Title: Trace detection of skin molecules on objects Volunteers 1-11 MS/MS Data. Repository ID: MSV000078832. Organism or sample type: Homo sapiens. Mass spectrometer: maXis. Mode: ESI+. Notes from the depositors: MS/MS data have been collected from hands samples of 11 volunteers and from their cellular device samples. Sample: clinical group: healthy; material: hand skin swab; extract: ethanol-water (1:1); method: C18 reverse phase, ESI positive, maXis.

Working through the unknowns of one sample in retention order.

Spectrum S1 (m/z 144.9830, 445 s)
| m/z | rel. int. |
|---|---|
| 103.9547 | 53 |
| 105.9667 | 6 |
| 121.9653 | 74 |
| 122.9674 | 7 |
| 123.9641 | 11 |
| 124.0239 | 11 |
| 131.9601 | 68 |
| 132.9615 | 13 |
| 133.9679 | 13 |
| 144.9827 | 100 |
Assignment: Reads as inorganic or metal-containing ion. Estimated probability 0.80.

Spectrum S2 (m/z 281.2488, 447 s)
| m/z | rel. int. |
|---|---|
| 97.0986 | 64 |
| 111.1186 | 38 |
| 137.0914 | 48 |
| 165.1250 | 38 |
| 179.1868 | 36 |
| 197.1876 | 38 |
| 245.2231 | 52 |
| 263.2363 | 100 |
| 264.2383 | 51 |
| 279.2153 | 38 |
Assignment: A weak lead: FA 18:2, C18H32O2, [M+H]+. Some main peaks are unassigned, so the spectrum may be mixed.

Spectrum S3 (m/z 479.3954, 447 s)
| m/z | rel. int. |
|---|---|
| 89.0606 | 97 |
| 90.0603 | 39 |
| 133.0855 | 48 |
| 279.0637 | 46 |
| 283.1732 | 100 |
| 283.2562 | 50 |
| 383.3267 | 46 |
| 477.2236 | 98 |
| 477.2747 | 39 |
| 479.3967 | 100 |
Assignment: Best ion formula, uncertain: C26H55O7+. This scan alone may not settle the call. Some main peaks are unassigned, so the spectrum may be mixed.
